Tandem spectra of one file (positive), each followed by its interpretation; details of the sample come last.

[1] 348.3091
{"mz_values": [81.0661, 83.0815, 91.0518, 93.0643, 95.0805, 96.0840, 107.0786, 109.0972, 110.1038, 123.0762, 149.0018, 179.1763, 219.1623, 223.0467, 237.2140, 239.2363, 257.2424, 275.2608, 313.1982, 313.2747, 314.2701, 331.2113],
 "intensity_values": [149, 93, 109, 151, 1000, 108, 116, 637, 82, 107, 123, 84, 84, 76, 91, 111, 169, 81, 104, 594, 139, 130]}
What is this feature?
The ion is C19H42NO4+. Some main peaks are unassigned, so the spectrum may be mixed. Retention 8.2 min.

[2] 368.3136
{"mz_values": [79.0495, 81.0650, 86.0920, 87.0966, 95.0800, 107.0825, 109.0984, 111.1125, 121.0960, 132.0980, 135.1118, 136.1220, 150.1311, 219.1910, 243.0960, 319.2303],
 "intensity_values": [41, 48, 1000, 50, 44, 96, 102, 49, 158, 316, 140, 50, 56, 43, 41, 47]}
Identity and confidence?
The ion is C22H42NO3+. Some main peaks are unassigned, so the spectrum may be mixed. Retention 8.2 min.

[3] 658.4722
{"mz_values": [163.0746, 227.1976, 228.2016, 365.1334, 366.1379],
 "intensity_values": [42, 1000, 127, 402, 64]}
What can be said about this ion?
Best ion formula, uncertain: C32H68NO12+. Some main peaks are unassigned, so the spectrum may be mixed. Retention 7.1 min.

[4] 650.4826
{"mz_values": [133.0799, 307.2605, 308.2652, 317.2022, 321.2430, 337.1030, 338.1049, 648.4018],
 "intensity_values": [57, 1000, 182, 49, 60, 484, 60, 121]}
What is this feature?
Best ion formula, uncertain: C32H69NNaO10+. This ion alone may not settle the call. Estimated probability 0.60. Retention 8.3 min.
Peak formulas, by exact mass: 321.2430 = C20H33O3+

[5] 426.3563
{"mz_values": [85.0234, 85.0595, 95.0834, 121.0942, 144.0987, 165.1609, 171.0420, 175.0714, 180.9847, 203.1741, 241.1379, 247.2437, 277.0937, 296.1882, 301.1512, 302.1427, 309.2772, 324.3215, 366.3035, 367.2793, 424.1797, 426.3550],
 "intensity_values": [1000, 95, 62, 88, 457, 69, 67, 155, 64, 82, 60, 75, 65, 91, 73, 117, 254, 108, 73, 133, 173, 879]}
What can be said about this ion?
The ion is C25H48NO4+. Some main peaks are unassigned, so the spectrum may be mixed. Retention 7.5 min.

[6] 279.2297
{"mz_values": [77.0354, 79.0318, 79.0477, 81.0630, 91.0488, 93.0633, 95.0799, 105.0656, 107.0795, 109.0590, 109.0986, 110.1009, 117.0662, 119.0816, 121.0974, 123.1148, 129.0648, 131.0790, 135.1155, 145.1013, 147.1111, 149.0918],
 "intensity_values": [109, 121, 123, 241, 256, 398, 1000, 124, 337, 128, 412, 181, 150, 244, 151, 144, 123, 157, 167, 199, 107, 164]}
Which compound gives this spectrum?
Formula: undetermined. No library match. Retention 8.1 min.

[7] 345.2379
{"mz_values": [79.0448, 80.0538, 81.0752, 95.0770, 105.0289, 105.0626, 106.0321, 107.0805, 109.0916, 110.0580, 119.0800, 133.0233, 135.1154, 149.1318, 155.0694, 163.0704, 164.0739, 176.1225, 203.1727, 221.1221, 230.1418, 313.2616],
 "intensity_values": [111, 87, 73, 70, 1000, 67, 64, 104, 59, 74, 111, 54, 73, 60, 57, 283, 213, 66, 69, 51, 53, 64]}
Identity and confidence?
Low-mass fragments fit 149.1318 C11H17+, 107.0805 C3H11N2O2+. Formula candidates: C17H33N2O5+, score 0.11. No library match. Retention 8.4 min.

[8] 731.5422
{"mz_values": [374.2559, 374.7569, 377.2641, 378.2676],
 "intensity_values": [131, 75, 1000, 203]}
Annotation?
Best ion formula, uncertain: C42H76NaO8+. This ion alone may not settle the call. Estimated probability 0.66. Retention 7.9 min.
Peak formulas, by exact mass: 377.2641 = C21H38NaO4+

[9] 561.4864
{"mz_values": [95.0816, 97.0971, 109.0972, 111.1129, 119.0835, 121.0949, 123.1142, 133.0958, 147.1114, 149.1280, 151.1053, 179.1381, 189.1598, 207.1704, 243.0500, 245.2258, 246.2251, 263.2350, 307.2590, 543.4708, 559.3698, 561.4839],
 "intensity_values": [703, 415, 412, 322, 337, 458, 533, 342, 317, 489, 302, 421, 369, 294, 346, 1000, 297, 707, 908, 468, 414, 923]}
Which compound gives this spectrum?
The ion is C36H65O4+. Some main peaks are unassigned, so the spectrum may be mixed. Retention 8.5 min.

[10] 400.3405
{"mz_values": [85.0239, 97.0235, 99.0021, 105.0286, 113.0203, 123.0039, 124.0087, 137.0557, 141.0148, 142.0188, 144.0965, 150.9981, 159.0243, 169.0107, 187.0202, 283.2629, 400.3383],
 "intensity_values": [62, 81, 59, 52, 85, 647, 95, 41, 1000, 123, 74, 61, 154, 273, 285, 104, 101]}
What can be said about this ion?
Best ion formula, uncertain: C23H46NO4+. Some main peaks are unassigned, so the spectrum may be mixed. Retention 7.3 min.

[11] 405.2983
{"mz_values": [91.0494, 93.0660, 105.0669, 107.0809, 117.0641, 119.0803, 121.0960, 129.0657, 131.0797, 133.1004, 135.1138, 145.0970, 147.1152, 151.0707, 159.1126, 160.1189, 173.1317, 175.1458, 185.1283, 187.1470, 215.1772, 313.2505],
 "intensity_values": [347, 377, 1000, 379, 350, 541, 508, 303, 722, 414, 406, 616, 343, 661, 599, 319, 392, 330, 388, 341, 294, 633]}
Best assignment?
The ion is C25H41O4+. Some main peaks are unassigned, so the spectrum may be mixed. Retention 8.0 min.

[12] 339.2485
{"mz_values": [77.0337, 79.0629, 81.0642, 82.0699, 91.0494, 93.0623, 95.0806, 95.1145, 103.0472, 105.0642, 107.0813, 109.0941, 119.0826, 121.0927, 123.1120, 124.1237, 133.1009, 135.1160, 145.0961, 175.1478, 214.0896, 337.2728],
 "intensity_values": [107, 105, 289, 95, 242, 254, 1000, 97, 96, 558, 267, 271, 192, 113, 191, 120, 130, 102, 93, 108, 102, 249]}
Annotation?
Low-mass fragments fit 135.1160 C10H15+, 133.1009 C10H13+, 107.0813 C3H11N2O2+. Formula: undetermined. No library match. Retention 8.0 min.

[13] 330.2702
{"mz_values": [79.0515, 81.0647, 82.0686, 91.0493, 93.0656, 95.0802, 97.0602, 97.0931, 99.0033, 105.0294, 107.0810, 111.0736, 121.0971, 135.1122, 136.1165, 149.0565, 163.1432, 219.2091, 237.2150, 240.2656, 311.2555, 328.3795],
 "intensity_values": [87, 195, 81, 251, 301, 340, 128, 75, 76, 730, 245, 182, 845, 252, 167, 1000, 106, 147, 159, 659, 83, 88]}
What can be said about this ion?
Low-mass fragments fit 163.1432 C7H19N2O2+, 135.1122 C5H15N2O2+, 121.0971 C4H13N2O2+, 107.0810 C3H11N2O2+. Formula: undetermined. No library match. Retention 7.7 min.

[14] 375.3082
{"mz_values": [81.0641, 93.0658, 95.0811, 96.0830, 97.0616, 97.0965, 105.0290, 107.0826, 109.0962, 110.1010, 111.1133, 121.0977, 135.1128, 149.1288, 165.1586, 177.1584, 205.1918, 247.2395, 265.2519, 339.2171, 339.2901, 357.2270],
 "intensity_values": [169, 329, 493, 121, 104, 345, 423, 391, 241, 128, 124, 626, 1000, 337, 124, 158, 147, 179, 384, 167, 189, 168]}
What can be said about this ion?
Best ion formula, uncertain: C21H43O5+. Some main peaks are unassigned, so the spectrum may be mixed. Retention 7.0 min.

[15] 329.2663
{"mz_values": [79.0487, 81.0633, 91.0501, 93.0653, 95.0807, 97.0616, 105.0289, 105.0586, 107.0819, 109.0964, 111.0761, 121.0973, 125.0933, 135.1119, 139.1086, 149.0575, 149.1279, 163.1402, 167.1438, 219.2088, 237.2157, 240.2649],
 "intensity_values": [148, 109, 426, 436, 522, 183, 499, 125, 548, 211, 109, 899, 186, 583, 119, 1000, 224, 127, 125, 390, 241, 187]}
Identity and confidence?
Formula: undetermined. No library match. Retention 7.6 min.

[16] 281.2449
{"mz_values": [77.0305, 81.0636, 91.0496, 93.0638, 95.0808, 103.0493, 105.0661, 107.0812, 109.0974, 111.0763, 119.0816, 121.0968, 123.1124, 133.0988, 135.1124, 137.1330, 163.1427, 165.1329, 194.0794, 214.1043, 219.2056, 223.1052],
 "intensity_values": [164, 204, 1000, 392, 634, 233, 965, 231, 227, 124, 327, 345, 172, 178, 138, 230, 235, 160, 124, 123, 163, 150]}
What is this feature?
Low-mass fragments fit 135.1124 C5H15N2O2+, 121.0968 C4H13N2O2+, 107.0812 C3H11N2O2+. Formula: undetermined. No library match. Retention 8.6 min.

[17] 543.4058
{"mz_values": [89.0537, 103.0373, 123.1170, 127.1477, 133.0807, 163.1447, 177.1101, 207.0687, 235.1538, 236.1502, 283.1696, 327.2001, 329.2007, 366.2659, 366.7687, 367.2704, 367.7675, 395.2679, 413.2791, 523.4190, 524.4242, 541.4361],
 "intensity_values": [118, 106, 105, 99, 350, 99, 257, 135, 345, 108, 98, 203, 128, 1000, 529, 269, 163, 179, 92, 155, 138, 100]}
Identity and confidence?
Low-mass fragments fit 127.1477 C9H19+, 123.1170 C9H15+. Formula: undetermined. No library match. Retention 7.9 min.

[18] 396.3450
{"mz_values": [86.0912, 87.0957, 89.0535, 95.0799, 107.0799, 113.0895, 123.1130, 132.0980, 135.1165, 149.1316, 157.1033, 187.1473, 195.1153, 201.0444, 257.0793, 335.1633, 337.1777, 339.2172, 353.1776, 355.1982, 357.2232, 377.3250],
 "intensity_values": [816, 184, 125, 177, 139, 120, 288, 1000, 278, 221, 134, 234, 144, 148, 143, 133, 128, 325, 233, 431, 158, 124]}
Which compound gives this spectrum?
Best ion formula, uncertain: C24H46NO3+. Some main peaks are unassigned, so the spectrum may be mixed. Retention 7.6 min.

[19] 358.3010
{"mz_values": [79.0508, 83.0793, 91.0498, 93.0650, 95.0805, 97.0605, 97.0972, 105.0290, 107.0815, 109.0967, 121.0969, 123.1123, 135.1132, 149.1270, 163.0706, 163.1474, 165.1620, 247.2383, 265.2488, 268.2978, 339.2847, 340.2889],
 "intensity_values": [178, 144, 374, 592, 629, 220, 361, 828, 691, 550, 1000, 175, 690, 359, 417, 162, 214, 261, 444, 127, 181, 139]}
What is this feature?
Low-mass fragments fit 121.0969 C4H13N2O2+. Formula: undetermined. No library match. Retention 8.3 min.

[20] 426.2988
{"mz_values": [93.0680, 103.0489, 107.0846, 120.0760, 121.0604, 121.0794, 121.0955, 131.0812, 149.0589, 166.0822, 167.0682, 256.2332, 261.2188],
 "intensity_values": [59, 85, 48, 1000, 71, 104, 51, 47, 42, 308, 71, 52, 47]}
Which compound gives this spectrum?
The ion is C27H40NO3+. Some main peaks are unassigned, so the spectrum may be mixed. Retention 8.1 min.

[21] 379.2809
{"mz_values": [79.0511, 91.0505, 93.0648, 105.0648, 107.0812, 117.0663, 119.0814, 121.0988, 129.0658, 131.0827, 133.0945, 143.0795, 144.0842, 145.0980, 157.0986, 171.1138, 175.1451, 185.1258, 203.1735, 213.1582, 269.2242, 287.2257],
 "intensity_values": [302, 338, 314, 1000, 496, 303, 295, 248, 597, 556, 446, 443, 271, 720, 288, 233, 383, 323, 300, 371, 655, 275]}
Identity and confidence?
Low-mass fragments fit 129.0658 C5H9N2O2+, 119.0814 C4H11N2O2+, 107.0812 C3H11N2O2+, 105.0648 C3H9N2O2+. Formula: undetermined. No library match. Retention 7.9 min.

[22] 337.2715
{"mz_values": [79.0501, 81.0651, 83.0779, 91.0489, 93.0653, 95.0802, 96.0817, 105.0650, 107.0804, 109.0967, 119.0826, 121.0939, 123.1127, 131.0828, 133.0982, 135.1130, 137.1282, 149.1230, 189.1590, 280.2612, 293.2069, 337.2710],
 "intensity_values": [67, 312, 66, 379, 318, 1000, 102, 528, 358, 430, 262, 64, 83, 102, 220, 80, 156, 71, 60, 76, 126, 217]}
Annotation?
Low-mass fragments fit 107.0804 C3H11N2O2+, 105.0650 C3H9N2O2+. Formula: undetermined. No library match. Retention 7.8 min.

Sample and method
Sample origin: Homo sapiens
Acquired on: maXis
Study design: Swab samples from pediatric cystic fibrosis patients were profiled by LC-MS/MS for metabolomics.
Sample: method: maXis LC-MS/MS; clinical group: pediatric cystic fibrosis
Dataset: Pediatric CF samples
MassIVE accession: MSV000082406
